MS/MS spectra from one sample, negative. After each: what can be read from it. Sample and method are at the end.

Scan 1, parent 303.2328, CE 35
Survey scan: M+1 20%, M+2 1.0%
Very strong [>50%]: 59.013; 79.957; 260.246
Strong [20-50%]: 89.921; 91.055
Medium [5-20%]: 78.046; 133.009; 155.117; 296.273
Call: Tentative composition C20H31O2-. This scan alone may not settle the call. Some main peaks are unassigned, so the spectrum may be mixed. It comes off at 1.0 min.

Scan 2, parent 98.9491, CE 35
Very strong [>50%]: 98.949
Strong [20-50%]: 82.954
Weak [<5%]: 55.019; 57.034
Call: Likely inorganic or metal-containing ion. It comes off at 1.0 min.

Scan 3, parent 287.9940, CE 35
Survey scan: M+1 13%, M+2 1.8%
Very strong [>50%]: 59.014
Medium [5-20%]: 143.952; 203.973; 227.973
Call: Low-mass fragments fit 59.014 C2H3O2-. Ranked ion formulas (unconfirmed): C8H8N3O5P2- 0.10. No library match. It comes off at 1.0 min.

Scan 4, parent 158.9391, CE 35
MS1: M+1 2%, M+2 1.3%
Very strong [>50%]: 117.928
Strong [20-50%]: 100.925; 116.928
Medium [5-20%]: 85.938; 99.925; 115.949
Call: Likely inorganic or metal-containing ion. It comes off at 1.0 min.

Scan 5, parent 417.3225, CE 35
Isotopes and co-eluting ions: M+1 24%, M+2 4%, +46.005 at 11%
Very strong [>50%]: 135.045 [C8H7O2-]; 281.247 [C18H33O2-]
Strong [20-50%]: 73.029 [C3H5O2-]; 83.050 [C5H7O-]; 87.009 [C3H3O3-]; 97.066 [C6H9O-]; 99.045 [C5H7O2-]; 112.986; 113.060 [C6H9O2-]; 127.934; 132.996; 283.811; 290.691
Call: Tentative composition C23H45O6-. This scan alone may not settle the call. It comes off at 1.0 min.

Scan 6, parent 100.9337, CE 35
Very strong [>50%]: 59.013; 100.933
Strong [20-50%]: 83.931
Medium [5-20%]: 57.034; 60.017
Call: No confident formula. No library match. It comes off at 1.0 min.

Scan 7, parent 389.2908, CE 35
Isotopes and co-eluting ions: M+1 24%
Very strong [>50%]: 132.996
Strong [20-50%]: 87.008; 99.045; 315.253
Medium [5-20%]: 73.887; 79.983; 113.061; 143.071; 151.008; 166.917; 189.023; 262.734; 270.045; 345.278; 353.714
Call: Tentative composition C21H41O6-. This scan alone may not settle the call. It comes off at 1.0 min.

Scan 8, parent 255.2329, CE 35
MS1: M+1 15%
Very strong [>50%]: 255.232 [precursor]
Weak [<5%]: 57.034 [C3H5O-]; 59.014 [C2H3O2-]; 196.954
Call: C16H31O2-; most likely C16H32O2 as [M-H]-. No structure assigned. It comes off at 1.0 min.

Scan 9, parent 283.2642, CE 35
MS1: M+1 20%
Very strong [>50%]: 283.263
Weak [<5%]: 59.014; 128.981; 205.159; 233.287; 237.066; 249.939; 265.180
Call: C18H35O2-; most likely C18H36O2 as [M-H]-. No structure assigned. It comes off at 1.0 min.

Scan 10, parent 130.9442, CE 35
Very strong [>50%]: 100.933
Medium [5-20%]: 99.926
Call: Likely inorganic or metal-containing ion. It comes off at 1.0 min.

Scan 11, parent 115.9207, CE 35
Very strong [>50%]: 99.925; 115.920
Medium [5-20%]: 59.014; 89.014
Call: Likely inorganic or metal-containing ion. This scan alone may not settle the call. It comes off at 1.1 min.

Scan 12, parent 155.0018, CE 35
Very strong [>50%]: 59.013 [C2H3O2- loss of CH4O3S]
Call: Tentative composition C3H7O5S-. The call may need more than this one scan. It comes off at 1.1 min.
Possible structures for C3H8O5S [M-H]- (probability): 0.45 LLQ, O=S(=O)(O)CC(O)CO; 0.03 2,2-dihydroxypropane-1-sulfonic acid, CC(O)(O)CS(=O)(=O)O; 0.52 other

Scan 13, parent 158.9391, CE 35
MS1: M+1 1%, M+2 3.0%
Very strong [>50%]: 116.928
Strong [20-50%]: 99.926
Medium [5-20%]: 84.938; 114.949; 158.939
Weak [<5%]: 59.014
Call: Likely inorganic or metal-containing ion. It comes off at 1.1 min.

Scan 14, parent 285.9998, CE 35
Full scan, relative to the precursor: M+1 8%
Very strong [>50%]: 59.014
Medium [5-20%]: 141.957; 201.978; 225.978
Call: Low-mass fragments fit 59.014 C2H3O2-. Ranked ion formulas (unconfirmed): C5H10N3O7P2- 0.21; C6H10ClN3O6P- 0.10. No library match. It comes off at 1.1 min.

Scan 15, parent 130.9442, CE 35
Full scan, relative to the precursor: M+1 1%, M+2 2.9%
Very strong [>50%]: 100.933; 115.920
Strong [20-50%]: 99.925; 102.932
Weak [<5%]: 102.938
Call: Likely inorganic or metal-containing ion. It comes off at 1.1 min.

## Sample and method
Source: Homo sapiens
Acquired on: Thermo Orbitrap Fusion Lumos Tribrid
Study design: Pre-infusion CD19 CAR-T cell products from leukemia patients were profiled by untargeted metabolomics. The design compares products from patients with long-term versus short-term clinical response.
Clinical group: leukemia
Material: pre-infusion CD19 CAR-T cells
Method: HILIC negative mode
This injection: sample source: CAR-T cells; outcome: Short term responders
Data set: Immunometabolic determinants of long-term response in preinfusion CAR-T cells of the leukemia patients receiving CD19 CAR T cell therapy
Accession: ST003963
